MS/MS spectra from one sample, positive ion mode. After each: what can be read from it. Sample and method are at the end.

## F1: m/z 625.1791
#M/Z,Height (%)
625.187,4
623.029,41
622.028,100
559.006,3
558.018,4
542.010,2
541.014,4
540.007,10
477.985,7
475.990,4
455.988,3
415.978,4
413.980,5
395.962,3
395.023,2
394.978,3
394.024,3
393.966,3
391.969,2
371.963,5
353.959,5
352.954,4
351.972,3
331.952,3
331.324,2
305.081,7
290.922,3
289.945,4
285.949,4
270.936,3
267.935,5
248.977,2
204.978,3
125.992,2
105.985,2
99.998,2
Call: Ion formula C28H33O16+; adduct and structure open. Some main peaks are unassigned, so the spectrum may be mixed. tR 0.9 min.

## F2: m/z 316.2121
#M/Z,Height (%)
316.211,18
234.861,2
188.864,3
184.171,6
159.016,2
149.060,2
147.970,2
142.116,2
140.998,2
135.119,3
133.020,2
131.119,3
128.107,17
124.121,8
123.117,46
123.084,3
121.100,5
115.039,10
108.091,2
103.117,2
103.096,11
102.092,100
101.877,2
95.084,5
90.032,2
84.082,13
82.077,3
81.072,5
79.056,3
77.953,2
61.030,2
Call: Likely formula C16H29NO5 ([M+H]+, ion C16H30NO5+). Likely class: Fatty Acyls. Estimated probability 0.89. tR 2.3 min.
Possible structures for C16H29NO5 [M+H]+ (probability): COC(=O)CCC(=O)OCCN1C(C)(C)CC(O)CC1(C)C (0.11) | CC1(C)CC(OC(=O)CCCC(=O)O)CC(C)(C)N1CCO (in silico) (0.03) | COC(=O)CCC(=O)OC1CC(C)(C)N(CCO)C(C)(C)C1 (in silico) (0.03) | other (0.83)
Annotated peaks: 316.211 C16H30NO5+ precursor | 184.171 C11H22NO+ | 128.107 C7H14NO+ | 123.117 C9H15+ | 121.100 C9H13+ | 115.039 C5H7O3+ | 102.092 C5H12NO+ | 84.082 C5H10N+ | 81.072 C6H9+

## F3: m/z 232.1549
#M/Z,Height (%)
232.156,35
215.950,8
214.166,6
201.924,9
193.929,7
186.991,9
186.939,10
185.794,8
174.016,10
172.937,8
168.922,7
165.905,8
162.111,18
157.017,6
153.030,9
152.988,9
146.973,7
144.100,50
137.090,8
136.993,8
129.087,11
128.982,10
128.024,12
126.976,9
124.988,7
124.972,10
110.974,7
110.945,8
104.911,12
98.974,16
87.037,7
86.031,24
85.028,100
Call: Ion formula C11H22NO4+; adduct and structure open. Some main peaks are unassigned, so the spectrum may be mixed. tR 0.6 min.

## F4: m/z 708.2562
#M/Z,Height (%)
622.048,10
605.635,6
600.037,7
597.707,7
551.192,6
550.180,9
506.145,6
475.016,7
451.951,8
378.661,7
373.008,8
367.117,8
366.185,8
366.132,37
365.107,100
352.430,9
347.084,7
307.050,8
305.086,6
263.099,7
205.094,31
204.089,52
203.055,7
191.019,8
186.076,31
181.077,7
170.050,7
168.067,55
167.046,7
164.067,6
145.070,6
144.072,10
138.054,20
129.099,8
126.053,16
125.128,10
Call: Likely formula C26H45NO21 ([M+H]+, ion C26H46NO21+). Likely class: Organooxygen compounds. Estimated probability 0.74. tR 0.7 min.
Possible structures for C26H45NO21 [M+H]+ (probability): CC(=O)NC1C(OC2C(CO)OC(OC3C(OC4C(O)OC(CO)C(O)C4O)OC(CO)C(O)C3O)C(O)C2O)OC(CO)C(O)C1O (0.05) | CC(=O)NC1C(O)OC(CO)C(OC2OC(CO)C(OC3OC(CO)C(OC4OC(CO)C(O)C(O)C4O)C(O)C3O)C(O)C2O)C1O (0.04) | beta-GalpNAc-(1->3)-Galp-(1->4)-Galp-(1->4)-Glcp, CC(=O)NC1C(OC2C(O)C(CO)OC(OC3C(CO)OC(OC4C(CO)OC(O)C(O)C4O)C(O)C3O)C2O)OC(CO)C(O)C1O (0.03) | other (0.88)
Annotated peaks: 367.117 C21H19O6+ | 365.107 C14H21O11+ | 347.084 C10H19O13+ | 307.050 C7H15O13+ | 305.086 C12H17O9+ | 204.089 C8H14NO5+ | 203.055 C8H11O6+ | 191.019 C6H7O7+ | 186.076 C8H12NO4+ | 168.067 C8H10NO3+ | 138.054 C7H8NO2+

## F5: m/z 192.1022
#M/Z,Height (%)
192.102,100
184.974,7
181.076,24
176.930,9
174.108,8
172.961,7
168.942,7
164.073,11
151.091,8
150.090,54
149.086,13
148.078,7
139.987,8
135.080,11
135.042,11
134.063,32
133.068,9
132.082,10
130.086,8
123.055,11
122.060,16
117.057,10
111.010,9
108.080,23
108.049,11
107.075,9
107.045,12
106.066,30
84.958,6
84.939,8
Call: Ion formula C11H14NO2+; adduct and structure open. This scan alone may not settle the call. tR 2.4 min.

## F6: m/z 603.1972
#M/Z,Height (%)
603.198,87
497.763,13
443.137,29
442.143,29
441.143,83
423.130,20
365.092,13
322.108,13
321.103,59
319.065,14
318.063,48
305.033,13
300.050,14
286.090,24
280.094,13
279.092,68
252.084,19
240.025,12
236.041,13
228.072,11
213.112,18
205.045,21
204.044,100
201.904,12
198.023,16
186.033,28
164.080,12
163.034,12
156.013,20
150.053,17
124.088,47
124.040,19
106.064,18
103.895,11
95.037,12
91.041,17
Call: Tentatively Cc1cc(C)nc(NS(=O)(=O)c2ccc(NC3OC(CO)C(OC4OC(CO)C(O)C(O)C4O)C(O)C3O)cc2)n1 or a related isomer (C24H34N4O12S, [M+H]+). Likely class: Benzene and substituted derivatives. Estimated probability 0.58. tR 0.8 min.
Possible structures for C24H34N4O12S [M+H]+ (probability): Cc1cc(C)nc(NS(=O)(=O)c2ccc(NC3OC(CO)C(OC4OC(CO)C(O)C(O)C4O)C(O)C3O)cc2)n1 (0.58) | other (0.42)
Annotated peaks: 603.198 C24H35N4O12S+ precursor | 236.041 C7H10NO8+ | 198.023 C8H8NO3S+ | 164.080 C8H10N3O+ | 124.088 C6H10N3+ | 124.040 C6H6NO2+ | 106.064 C7H8N+ | 91.041 C3H7O3+

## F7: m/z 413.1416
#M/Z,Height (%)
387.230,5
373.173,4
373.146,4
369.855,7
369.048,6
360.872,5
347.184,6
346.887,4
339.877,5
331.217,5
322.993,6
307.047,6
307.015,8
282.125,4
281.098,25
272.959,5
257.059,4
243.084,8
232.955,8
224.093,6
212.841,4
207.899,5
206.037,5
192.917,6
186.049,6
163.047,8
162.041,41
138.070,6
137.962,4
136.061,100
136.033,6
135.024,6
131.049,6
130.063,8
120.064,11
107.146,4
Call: Likely N6-Threonylcarbamoyladenosine, CC(O)C(NC(=O)Nc1ncnc2c1ncn2C1OC(CO)C(O)C1O)C(=O)O (C15H20N6O8, [M+H]+). Likely class: Purine nucleosides. Estimated probability 0.79. tR 2.2 min.
Possible structures for C15H20N6O8 [M+H]+ (probability): N6-Threonylcarbamoyladenosine, CC(O)C(NC(=O)Nc1ncnc2c1ncn2C1OC(CO)C(O)C1O)C(=O)O (0.79) | other (0.21)
Annotated peaks: 257.059 C13H9N2O4+ | 131.049 C9H7O+

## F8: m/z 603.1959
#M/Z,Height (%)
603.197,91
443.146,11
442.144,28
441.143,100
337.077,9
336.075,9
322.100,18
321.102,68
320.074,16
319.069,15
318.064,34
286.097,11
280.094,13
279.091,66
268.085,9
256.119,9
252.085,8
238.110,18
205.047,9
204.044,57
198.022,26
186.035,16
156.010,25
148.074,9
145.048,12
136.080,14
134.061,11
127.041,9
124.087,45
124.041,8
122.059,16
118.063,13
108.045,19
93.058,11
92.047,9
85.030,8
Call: Tentatively Cc1cc(C)nc(NS(=O)(=O)c2ccc(NC3OC(CO)C(OC4OC(CO)C(O)C(O)C4O)C(O)C3O)cc2)n1 or a related isomer (C24H34N4O12S, [M+H]+). Likely class: Benzene and substituted derivatives. Estimated probability 0.61. tR 0.9 min.
Possible structures for C24H34N4O12S [M+H]+ (probability): Cc1cc(C)nc(NS(=O)(=O)c2ccc(NC3OC(CO)C(OC4OC(CO)C(O)C(O)C4O)C(O)C3O)cc2)n1 (0.61) | other (0.39)
Annotated peaks: 603.197 C24H35N4O12S+ precursor | 279.091 C12H15N4O2S+ | 256.119 C12H18NO5+ | 198.022 C8H8NO3S+ | 136.080 C5H14NOS+ | 134.061 C8H8NO+ | 127.041 C6H7O3+ | 124.087 C6H10N3+ | 124.041 C6H6NO2+ | 108.045 C6H6NO+ | 85.030 C4H5O2+

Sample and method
Species: Homo sapiens
MS platform: maXis
Material: breast milk
Method: RPLC positive mode, maXis impact HD
Dataset: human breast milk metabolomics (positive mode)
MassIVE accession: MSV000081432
